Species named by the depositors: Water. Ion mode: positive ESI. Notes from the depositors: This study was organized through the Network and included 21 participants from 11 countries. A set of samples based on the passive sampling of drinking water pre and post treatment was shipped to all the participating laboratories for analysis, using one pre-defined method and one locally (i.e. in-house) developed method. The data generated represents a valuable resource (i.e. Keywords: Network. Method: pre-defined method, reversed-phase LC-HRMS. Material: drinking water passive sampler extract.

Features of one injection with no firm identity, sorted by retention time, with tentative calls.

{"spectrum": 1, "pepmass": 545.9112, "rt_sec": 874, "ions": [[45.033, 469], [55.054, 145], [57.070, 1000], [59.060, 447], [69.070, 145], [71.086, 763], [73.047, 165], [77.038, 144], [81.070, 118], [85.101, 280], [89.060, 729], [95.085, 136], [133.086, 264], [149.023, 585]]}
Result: Small ions: 133.086 C6H13O3+, 95.085 C7H11+, 89.060 C4H9O2+, 85.101 C6H13+, 81.070 C6H9+, 77.038 C6H5+, 71.086 C5H11+, 69.070 C5H9+, 59.060 C2H7N2+, 57.070 C4H9+, 55.054 C4H7+, 45.033 C2H5O+. Commonly read as 133.086 (polyethylene glycol unit), 89.060 (polyethylene glycol unit), though other structures fit.

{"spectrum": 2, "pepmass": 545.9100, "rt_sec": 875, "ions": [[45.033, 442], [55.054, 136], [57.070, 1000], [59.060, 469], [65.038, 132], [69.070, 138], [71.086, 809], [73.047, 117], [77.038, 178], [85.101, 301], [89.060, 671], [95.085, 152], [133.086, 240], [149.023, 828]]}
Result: Small ions: 133.086 C6H13O3+, 95.085 C7H11+, 89.060 C4H9O2+, 85.101 C6H13+, 77.038 C6H5+, 71.086 C5H11+, 69.070 C5H9+, 65.038 C5H5+, 59.060 C2H7N2+, 57.070 C4H9+, 55.054 C4H7+, 45.033 C2H5O+. Commonly read as 133.086 (polyethylene glycol unit), 89.060 (polyethylene glycol unit), though other structures fit.

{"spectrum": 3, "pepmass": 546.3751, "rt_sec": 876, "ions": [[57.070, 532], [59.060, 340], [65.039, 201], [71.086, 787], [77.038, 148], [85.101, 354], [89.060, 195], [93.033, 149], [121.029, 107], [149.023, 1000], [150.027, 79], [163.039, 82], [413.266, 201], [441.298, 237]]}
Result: Small ions: 93.033 C6H5O+, 89.060 C4H9O2+, 85.101 C6H13+, 77.038 C6H5+, 71.086 C5H11+, 65.039 C5H5+, 59.060 C2H7N2+, 57.070 C4H9+. Commonly read as 89.060 (polyethylene glycol unit), though other structures fit.

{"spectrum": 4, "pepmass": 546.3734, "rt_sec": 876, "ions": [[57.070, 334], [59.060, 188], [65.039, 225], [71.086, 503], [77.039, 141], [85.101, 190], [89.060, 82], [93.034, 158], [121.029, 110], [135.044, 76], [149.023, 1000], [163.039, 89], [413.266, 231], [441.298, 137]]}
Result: Small ions: 93.034 C6H5O+, 89.060 C4H9O2+, 85.101 C6H13+, 77.039 C6H5+, 71.086 C5H11+, 65.039 C5H5+, 59.060 C2H7N2+, 57.070 C4H9+.

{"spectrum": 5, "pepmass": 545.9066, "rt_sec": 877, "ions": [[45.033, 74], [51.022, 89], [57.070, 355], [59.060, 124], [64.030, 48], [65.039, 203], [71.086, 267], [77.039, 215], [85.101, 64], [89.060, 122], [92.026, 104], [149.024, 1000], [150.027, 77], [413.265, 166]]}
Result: Small ions: 89.060 C4H9O2+, 85.101 C6H13+, 77.039 C6H5+, 71.086 C5H11+, 65.039 C5H5+, 59.060 C2H7N2+, 57.070 C4H9+, 51.022 C4H3+.

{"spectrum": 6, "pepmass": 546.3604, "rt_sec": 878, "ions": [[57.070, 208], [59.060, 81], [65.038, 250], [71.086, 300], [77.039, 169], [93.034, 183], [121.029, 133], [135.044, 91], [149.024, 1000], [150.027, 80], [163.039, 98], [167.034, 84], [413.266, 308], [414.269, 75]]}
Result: Small ions: 93.034 C6H5O+, 77.039 C6H5+, 71.086 C5H11+, 65.038 C5H5+, 59.060 C2H7N2+, 57.070 C4H9+. Formula candidates: C26H53NNaO9+ (89% of fragment height).

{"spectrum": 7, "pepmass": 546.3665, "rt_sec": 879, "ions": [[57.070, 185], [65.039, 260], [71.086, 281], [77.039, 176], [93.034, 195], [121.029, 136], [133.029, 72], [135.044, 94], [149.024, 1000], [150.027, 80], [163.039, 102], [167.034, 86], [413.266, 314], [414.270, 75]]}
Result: Small ions: 93.034 C6H5O+, 77.039 C6H5+, 71.086 C5H11+, 65.039 C5H5+, 57.070 C4H9+.

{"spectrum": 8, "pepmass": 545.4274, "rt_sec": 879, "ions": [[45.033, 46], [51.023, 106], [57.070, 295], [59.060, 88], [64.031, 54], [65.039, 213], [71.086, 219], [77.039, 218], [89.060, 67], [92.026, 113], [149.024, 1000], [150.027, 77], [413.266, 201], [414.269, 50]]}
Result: Small ions: 89.060 C4H9O2+, 77.039 C6H5+, 71.086 C5H11+, 65.039 C5H5+, 59.060 C2H7N2+, 57.070 C4H9+, 51.023 C4H3+.

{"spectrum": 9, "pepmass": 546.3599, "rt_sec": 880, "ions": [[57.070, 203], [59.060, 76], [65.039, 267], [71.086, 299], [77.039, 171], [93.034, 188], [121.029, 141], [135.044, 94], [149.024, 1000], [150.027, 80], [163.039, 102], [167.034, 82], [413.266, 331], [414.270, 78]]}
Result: Small ions: 93.034 C6H5O+, 77.039 C6H5+, 71.086 C5H11+, 65.039 C5H5+, 59.060 C2H7N2+, 57.070 C4H9+.

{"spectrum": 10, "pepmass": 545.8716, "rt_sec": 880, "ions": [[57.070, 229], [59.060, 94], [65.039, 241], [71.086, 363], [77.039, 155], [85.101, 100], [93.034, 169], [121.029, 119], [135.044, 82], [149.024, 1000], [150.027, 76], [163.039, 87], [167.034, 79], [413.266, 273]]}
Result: Small ions: 93.034 C6H5O+, 85.101 C6H13+, 77.039 C6H5+, 71.086 C5H11+, 65.039 C5H5+, 59.060 C2H7N2+, 57.070 C4H9+.

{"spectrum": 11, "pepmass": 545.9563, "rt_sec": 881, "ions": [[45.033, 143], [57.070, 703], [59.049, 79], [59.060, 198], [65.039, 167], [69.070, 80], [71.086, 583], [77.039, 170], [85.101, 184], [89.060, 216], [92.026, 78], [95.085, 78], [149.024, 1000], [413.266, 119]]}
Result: Small ions: 95.085 C7H11+, 89.060 C4H9O2+, 85.101 C6H13+, 77.039 C6H5+, 71.086 C5H11+, 69.070 C5H9+, 65.039 C5H5+, 59.060 C2H7N2+, 59.049 C3H7O+, 57.070 C4H9+, 45.033 C2H5O+. Commonly read as 89.060 (polyethylene glycol unit), though other structures fit.

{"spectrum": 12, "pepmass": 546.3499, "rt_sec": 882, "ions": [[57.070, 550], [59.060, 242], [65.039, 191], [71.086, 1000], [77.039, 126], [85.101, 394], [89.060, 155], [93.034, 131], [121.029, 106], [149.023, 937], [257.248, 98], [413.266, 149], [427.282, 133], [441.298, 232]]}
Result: Small ions: 93.034 C6H5O+, 89.060 C4H9O2+, 85.101 C6H13+, 77.039 C6H5+, 71.086 C5H11+, 65.039 C5H5+, 59.060 C2H7N2+, 57.070 C4H9+. Commonly read as 89.060 (polyethylene glycol unit), though other structures fit.

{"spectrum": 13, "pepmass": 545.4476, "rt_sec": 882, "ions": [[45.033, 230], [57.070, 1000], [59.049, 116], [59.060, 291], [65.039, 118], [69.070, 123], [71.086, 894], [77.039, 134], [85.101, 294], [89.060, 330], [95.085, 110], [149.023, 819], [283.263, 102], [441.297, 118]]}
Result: Small ions: 95.085 C7H11+, 89.060 C4H9O2+, 85.101 C6H13+, 77.039 C6H5+, 71.086 C5H11+, 69.070 C5H9+, 65.039 C5H5+, 59.060 C2H7N2+, 59.049 C3H7O+, 57.070 C4H9+, 45.033 C2H5O+. Commonly read as 89.060 (polyethylene glycol unit), though other structures fit.

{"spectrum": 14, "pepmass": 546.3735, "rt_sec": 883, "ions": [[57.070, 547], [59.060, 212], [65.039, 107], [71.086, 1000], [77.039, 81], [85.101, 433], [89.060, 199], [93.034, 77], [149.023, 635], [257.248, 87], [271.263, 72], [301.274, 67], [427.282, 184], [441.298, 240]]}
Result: Small ions: 93.034 C6H5O+, 89.060 C4H9O2+, 85.101 C6H13+, 77.039 C6H5+, 71.086 C5H11+, 65.039 C5H5+, 59.060 C2H7N2+, 57.070 C4H9+. Commonly read as 89.060 (polyethylene glycol unit), though other structures fit.

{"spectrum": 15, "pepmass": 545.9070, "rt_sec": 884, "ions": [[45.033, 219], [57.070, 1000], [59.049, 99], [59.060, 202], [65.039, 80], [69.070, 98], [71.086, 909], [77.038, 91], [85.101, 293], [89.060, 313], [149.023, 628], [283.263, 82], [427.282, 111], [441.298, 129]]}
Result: Small ions: 89.060 C4H9O2+, 85.101 C6H13+, 77.038 C6H5+, 71.086 C5H11+, 69.070 C5H9+, 65.039 C5H5+, 59.060 C2H7N2+, 59.049 C3H7O+, 57.070 C4H9+, 45.033 C2H5O+. Commonly read as 89.060 (polyethylene glycol unit), though other structures fit.

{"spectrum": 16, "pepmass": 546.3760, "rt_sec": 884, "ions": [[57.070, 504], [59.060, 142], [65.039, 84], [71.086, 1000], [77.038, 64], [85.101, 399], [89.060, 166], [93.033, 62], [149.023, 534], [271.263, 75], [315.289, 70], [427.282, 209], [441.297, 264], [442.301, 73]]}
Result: Small ions: 93.033 C6H5O+, 89.060 C4H9O2+, 85.101 C6H13+, 77.038 C6H5+, 71.086 C5H11+, 65.039 C5H5+, 59.060 C2H7N2+, 57.070 C4H9+. Commonly read as 89.060 (polyethylene glycol unit), though other structures fit.

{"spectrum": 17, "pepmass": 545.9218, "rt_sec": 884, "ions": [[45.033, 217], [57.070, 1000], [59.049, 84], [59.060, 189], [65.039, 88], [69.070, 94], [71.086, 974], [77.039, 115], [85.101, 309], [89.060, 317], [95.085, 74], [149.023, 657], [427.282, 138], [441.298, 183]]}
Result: Small ions: 95.085 C7H11+, 89.060 C4H9O2+, 85.101 C6H13+, 77.039 C6H5+, 71.086 C5H11+, 69.070 C5H9+, 65.039 C5H5+, 59.060 C2H7N2+, 59.049 C3H7O+, 57.070 C4H9+, 45.033 C2H5O+. Commonly read as 89.060 (polyethylene glycol unit), though other structures fit.

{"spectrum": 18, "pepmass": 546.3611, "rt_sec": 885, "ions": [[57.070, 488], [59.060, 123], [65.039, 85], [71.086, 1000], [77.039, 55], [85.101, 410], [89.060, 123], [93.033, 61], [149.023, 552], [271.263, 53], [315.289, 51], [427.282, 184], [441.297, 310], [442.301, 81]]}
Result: Small ions: 93.033 C6H5O+, 89.060 C4H9O2+, 85.101 C6H13+, 77.039 C6H5+, 71.086 C5H11+, 65.039 C5H5+, 59.060 C2H7N2+, 57.070 C4H9+.

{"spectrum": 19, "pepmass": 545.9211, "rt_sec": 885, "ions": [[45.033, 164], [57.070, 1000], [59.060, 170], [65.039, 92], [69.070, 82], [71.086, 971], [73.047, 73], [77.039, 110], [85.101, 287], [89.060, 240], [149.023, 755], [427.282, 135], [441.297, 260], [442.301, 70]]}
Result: Small ions: 89.060 C4H9O2+, 85.101 C6H13+, 77.039 C6H5+, 71.086 C5H11+, 69.070 C5H9+, 65.039 C5H5+, 59.060 C2H7N2+, 57.070 C4H9+, 45.033 C2H5O+. Commonly read as 89.060 (polyethylene glycol unit), though other structures fit.

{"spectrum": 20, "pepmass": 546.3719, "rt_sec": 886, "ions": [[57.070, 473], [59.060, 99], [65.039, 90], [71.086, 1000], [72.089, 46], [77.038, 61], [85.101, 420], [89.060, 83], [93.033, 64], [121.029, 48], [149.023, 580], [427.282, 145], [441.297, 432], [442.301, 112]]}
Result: Small ions: 93.033 C6H5O+, 89.060 C4H9O2+, 85.101 C6H13+, 77.038 C6H5+, 71.086 C5H11+, 65.039 C5H5+, 59.060 C2H7N2+, 57.070 C4H9+.

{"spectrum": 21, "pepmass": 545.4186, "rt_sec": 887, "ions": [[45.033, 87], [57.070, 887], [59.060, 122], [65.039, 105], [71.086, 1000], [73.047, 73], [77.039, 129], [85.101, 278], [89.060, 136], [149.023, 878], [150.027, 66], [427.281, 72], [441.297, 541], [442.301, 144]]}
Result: Small ions: 89.060 C4H9O2+, 85.101 C6H13+, 77.039 C6H5+, 71.086 C5H11+, 65.039 C5H5+, 59.060 C2H7N2+, 57.070 C4H9+, 45.033 C2H5O+. Formula candidates: C34H57O5+ (68% of fragment height).

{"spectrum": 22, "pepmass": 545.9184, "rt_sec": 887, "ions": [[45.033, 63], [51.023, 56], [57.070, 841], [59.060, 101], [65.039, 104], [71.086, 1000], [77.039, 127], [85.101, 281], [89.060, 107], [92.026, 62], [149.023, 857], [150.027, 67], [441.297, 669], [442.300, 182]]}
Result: Small ions: 89.060 C4H9O2+, 85.101 C6H13+, 77.039 C6H5+, 71.086 C5H11+, 65.039 C5H5+, 59.060 C2H7N2+, 57.070 C4H9+, 51.023 C4H3+, 45.033 C2H5O+.

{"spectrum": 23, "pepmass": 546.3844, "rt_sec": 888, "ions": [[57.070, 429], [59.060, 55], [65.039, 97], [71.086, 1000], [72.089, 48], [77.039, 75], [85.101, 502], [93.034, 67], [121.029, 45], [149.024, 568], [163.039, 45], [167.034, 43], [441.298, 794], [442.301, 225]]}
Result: Small ions: 93.034 C6H5O+, 85.101 C6H13+, 77.039 C6H5+, 71.086 C5H11+, 65.039 C5H5+, 59.060 C2H7N2+, 57.070 C4H9+.

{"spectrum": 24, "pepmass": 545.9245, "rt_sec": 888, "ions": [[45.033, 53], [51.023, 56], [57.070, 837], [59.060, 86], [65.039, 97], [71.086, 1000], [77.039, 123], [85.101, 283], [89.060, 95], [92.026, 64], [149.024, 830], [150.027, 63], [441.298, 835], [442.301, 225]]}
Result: Small ions: 89.060 C4H9O2+, 85.101 C6H13+, 77.039 C6H5+, 71.086 C5H11+, 65.039 C5H5+, 59.060 C2H7N2+, 57.070 C4H9+, 51.023 C4H3+, 45.033 C2H5O+.

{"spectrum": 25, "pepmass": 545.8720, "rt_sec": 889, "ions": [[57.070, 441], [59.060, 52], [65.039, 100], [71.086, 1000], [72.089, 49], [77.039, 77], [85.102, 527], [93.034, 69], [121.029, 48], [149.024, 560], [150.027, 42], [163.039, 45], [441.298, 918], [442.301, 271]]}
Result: Small ions: 93.034 C6H5O+, 85.102 C6H13+, 77.039 C6H5+, 65.039 C5H5+, 59.060 C2H7N2+, 57.070 C4H9+.

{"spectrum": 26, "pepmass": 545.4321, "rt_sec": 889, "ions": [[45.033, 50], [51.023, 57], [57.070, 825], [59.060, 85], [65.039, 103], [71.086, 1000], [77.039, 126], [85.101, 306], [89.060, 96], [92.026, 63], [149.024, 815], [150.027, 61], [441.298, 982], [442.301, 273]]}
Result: Small ions: 89.060 C4H9O2+, 85.101 C6H13+, 77.039 C6H5+, 71.086 C5H11+, 65.039 C5H5+, 59.060 C2H7N2+, 57.070 C4H9+, 51.023 C4H3+.

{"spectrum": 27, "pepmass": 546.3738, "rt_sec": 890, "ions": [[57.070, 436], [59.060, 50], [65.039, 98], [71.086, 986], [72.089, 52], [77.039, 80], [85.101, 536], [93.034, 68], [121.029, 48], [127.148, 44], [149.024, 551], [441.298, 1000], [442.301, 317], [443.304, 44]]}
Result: Small ions: 93.034 C6H5O+, 85.101 C6H13+, 77.039 C6H5+, 71.086 C5H11+, 65.039 C5H5+, 57.070 C4H9+.

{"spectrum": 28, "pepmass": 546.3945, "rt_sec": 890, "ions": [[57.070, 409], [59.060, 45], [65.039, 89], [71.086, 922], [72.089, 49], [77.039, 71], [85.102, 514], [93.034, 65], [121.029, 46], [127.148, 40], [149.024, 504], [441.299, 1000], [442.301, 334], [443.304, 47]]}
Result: Small ions: 93.034 C6H5O+, 85.102 C6H13+, 77.039 C6H5+, 65.039 C5H5+, 57.070 C4H9+.

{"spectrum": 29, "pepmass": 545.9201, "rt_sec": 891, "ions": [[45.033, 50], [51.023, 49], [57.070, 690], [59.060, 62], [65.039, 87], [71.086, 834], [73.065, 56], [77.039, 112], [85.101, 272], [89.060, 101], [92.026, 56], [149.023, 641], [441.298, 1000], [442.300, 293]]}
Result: Small ions: 89.060 C4H9O2+, 85.101 C6H13+, 77.039 C6H5+, 73.065 C4H9O+, 71.086 C5H11+, 65.039 C5H5+, 59.060 C2H7N2+, 57.070 C4H9+, 45.033 C2H5O+.
